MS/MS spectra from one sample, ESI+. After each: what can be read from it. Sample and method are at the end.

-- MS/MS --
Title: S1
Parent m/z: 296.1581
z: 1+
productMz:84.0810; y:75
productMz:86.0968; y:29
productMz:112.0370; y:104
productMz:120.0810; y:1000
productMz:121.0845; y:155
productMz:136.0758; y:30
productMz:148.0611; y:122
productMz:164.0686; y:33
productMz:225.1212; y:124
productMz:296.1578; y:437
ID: C12H23N3NaO4+; most likely C12H23N3O4 as [M+Na]+. No structure assigned. (p = 0.87). Eluted at 0.5 min.
Assigned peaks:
- m/z 296.1578 precursor
- m/z 225.1212 C9H18N2NaO3+ loss of C3H5NO
- m/z 148.0611 C5H10NO4+ loss of C7H13N2Na
- m/z 120.0810 C8H10N+ loss of C4H13N2NaO4
- m/z 112.0370 C3H7NNaO2+ loss of C9H16N2O2
- m/z 84.0810 C5H10N+

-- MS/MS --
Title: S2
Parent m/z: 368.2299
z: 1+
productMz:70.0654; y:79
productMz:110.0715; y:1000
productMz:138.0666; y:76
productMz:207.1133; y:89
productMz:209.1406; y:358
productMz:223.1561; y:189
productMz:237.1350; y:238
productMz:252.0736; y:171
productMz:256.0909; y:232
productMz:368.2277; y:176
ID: C17H30N5O4+; most likely C17H29N5O4 as [M+H]+. No structure assigned. (p = 0.96). Eluted at 0.5 min.
Assigned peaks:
- m/z 368.2277 precursor
- m/z 237.1350 C11H17N4O2+ loss of C6H13NO2
- m/z 223.1561 C11H19N4O+ loss of C6H11NO3
- m/z 209.1406 C10H17N4O+ loss of C7H13NO3
- m/z 207.1133 C11H15N2O2+ loss of C6H15N3O2
- m/z 138.0666 C6H8N3O+
- m/z 110.0715 C5H8N3+
- m/z 70.0654 C4H8N+
Structure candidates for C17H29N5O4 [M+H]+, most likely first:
- CCC(C)C(NC(=O)C(NC(=O)C(N)Cc1cnc[nH]1)C(C)C)C(=O)O (0.17)
- CC(C)CC(NC(=O)C(NC(=O)C(N)Cc1cnc[nH]1)C(C)C)C(=O)O (0.06)
- not listed (0.77)

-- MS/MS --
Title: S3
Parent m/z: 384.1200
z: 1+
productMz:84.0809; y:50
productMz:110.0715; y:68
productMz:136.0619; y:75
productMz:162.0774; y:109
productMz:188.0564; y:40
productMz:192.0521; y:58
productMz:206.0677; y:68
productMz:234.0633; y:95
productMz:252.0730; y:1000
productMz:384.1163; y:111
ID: C14H23N3NaO6S+; most likely C14H23N3O6S as [M+Na]+. No structure assigned. This ion alone may not settle the call. (p = 0.80). Eluted at 0.5 min.
Assigned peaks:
- m/z 384.1163 precursor
- m/z 252.0730 C9H13N2NaO5+•
- m/z 162.0774 C6H12NO4+
- m/z 110.0715 C5H8N3+
- m/z 84.0809 C5H10N+

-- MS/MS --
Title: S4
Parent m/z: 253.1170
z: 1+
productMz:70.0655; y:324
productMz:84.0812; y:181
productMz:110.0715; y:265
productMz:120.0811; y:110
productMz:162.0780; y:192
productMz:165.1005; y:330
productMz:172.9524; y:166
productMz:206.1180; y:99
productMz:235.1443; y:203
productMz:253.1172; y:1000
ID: Low-mass fragments fit 162.0780 C7H8N5+, 120.0811 C8H10N+, 110.0715 C5H8N3+, 84.0812 C5H10N+, 70.0655 C4H8N+. Formula: undetermined. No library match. Eluted at 0.5 min.

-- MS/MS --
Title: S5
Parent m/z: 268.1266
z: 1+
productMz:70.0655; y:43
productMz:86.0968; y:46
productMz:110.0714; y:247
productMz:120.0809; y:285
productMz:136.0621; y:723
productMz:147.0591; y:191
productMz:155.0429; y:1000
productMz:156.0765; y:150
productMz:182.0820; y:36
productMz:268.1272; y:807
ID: C10H19N3NaO4+; most likely C10H19N3O4 as [M+Na]+. No structure assigned. Likely class: Carboxylic acids and derivatives. This scan alone may not settle the call. (p = 0.76). Eluted at 0.4 min.
Assigned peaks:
- m/z 268.1272 precursor
- m/z 156.0765 C6H10N3O2+ loss of C4H9NaO2
- m/z 155.0429 C4H8N2NaO3+ loss of C6H11NO
- m/z 120.0809 C8H10N+ loss of C2H9N2NaO4
- m/z 110.0714 C5H8N3+ loss of C5H11NaO4
- m/z 86.0968 C5H12N+ loss of C5H7N2NaO4
- m/z 70.0655 C4H8N+ loss of C6H11N2NaO4

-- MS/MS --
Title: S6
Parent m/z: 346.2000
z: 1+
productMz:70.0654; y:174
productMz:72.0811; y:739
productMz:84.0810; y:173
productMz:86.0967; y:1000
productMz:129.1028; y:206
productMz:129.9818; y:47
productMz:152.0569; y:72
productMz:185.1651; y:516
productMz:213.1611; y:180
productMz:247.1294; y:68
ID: Low-mass fragments fit 129.1028 C6H13N2O+, 86.0967 C5H12N+, 84.0810 C5H10N+, 72.0811 C4H10N+, 70.0654 C4H8N+. Formula: undetermined. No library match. Eluted at 0.5 min.

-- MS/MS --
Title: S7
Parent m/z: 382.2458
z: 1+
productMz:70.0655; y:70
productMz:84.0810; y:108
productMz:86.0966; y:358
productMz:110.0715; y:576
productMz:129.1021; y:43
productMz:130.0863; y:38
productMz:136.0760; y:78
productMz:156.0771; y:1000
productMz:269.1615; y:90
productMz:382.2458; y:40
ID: Tentatively CCC(C)C(NC(=O)C(N)CC(C)C)C(=O)NC(Cc1cnc[nH]1)C(=O)O or a related isomer (C18H31N5O4, [M+H]+). Likely class: Polypeptides. (p = 0.52). Eluted at 0.4 min.
Assigned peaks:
- m/z 382.2458 precursor
- m/z 269.1615 C12H21N4O3+ loss of C6H11NO
- m/z 156.0771 C6H10N3O2+
- m/z 136.0760 C8H10NO+
- m/z 129.1021 C6H13N2O+
- m/z 110.0715 C5H8N3+
- m/z 86.0966 C5H12N+
- m/z 84.0810 C5H10N+
- m/z 70.0655 C4H8N+

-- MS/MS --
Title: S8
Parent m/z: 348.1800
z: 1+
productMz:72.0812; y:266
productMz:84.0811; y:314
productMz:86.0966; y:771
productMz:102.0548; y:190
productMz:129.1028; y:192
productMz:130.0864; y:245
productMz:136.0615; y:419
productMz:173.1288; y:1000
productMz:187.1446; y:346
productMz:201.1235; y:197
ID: Low-mass fragments fit 173.1288 C8H17N2O2+, 130.0864 C6H12NO2+, 129.1028 C6H13N2O+, 102.0548 C4H8NO2+, 86.0966 C5H12N+, 84.0811 C5H10N+, 72.0812 C4H10N+. Formula: undetermined. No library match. Eluted at 0.4 min.

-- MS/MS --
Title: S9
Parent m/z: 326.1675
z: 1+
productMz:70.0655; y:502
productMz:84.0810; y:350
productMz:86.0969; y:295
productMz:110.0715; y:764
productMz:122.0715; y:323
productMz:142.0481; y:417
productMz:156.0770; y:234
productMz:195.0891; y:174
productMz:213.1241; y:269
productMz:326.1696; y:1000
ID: C13H25N3NaO5+; most likely C13H25N3O5 as [M+Na]+. No structure assigned. (p = 0.75). Eluted at 0.5 min.
Assigned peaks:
- m/z 326.1696 precursor
- m/z 213.1241 C10H17N2O3+ loss of C3H8NNaO2
- m/z 156.0770 C6H10N3O2+ loss of C7H15NaO3
- m/z 142.0481 C4H9NNaO3+ loss of C9H16N2O2
- m/z 122.0715 C6H8N3+
- m/z 110.0715 C5H8N3+
- m/z 86.0969 C5H12N+
- m/z 84.0810 C5H10N+
- m/z 70.0655 C4H8N+

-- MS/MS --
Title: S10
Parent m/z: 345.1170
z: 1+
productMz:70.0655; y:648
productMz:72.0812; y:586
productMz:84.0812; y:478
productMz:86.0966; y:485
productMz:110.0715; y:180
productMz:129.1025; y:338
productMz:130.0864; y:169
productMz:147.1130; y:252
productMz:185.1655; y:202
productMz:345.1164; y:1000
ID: Low-mass fragments fit 147.1130 C6H15N2O2+, 130.0864 C6H12NO2+, 129.1025 C6H13N2O+, 110.0715 C5H8N3+, 86.0966 C5H12N+, 84.0812 C5H10N+, 72.0812 C4H10N+, 70.0655 C4H8N+. Formula: undetermined. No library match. Eluted at 0.4 min.

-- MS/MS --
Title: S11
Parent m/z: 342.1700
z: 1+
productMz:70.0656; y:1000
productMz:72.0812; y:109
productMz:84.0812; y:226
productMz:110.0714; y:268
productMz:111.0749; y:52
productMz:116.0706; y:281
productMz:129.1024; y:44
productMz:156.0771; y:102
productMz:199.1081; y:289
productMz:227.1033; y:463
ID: Low-mass fragments fit 156.0771 C6H10N3O2+, 116.0706 C5H10NO2+, 110.0714 C5H8N3+, 84.0812 C5H10N+, 72.0812 C4H10N+, 70.0656 C4H8N+. Formula: undetermined. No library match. Eluted at 0.4 min.

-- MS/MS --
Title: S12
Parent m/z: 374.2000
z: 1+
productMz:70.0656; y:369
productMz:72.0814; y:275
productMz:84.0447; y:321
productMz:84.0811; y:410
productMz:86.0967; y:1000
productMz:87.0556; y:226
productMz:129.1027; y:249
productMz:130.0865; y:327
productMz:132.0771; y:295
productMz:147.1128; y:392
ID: Low-mass fragments fit 147.1128 C6H15N2O2+, 130.0865 C6H12NO2+, 129.1027 C6H13N2O+, 87.0556 C3H7N2O+, 86.0967 C5H12N+, 84.0811 C5H10N+, 84.0447 C4H6NO+, 72.0814 C4H10N+, 70.0656 C4H8N+. Formula: undetermined. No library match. Eluted at 0.5 min.

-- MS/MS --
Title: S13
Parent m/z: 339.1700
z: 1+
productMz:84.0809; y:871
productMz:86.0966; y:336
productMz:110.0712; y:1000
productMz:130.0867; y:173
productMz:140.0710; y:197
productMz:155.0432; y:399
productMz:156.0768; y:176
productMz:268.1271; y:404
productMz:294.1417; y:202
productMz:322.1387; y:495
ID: Low-mass fragments fit 140.0710 C7H10NO2+, 130.0867 C6H12NO2+, 110.0712 C5H8N3+, 86.0966 C5H12N+, 84.0809 C5H10N+. Formula: undetermined. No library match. Eluted at 0.4 min.

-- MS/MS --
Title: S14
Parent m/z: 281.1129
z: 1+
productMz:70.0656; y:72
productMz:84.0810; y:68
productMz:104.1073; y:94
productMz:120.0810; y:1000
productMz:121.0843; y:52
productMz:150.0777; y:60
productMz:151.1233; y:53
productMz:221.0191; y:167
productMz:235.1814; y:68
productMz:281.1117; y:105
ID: Tentatively H-phe-asp-oh, NC(Cc1ccccc1)C(=O)NC(CC(=O)O)C(=O)O or a related isomer (C13H16N2O5, [M+H]+). Likely class: Carboxylic acids and derivatives. (p = 0.68). Eluted at 0.4 min.
Assigned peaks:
- m/z 281.1117 precursor
- m/z 151.1233 C9H15N2+ loss of C4H2O5
- m/z 120.0810 C8H10N+ loss of C5H7NO5
- m/z 84.0810 C5H10N+ loss of C8H7NO5
- m/z 70.0656 C4H8N+
Structure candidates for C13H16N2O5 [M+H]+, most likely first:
- H-phe-asp-oh, NC(Cc1ccccc1)C(=O)NC(CC(=O)O)C(=O)O (0.68)
- not listed (0.32)

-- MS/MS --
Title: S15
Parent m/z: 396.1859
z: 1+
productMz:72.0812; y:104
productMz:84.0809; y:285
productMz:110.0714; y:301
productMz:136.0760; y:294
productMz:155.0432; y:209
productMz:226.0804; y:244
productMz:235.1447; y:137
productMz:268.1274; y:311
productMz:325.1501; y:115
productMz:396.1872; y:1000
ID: C15H27N5NaO6+; most likely C15H27N5O6 as [M+Na]+. No structure assigned. This scan alone may not settle the call. (p = 0.89). Eluted at 0.4 min.
Assigned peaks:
- m/z 396.1872 precursor
- m/z 268.1274 C10H19N3NaO4+ loss of C5H8N2O2
- m/z 235.1447 C13H19N2O2+ loss of C2H8N3NaO4
- m/z 226.0804 C7H13N3NaO4+ loss of C8H14N2O2
- m/z 155.0432 C4H8N2NaO3+
- m/z 136.0760 C8H10NO+
- m/z 110.0714 C5H8N3+
- m/z 84.0809 C5H10N+
- m/z 72.0812 C4H10N+

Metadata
Organism: Mus musculus
Instrument: Q Exactive
Study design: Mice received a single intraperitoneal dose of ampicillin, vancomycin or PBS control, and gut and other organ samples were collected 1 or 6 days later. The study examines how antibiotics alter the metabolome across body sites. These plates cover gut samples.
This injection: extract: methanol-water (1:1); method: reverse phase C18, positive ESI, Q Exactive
Dataset: ABX 3D Mouse Plates 1-16
MassIVE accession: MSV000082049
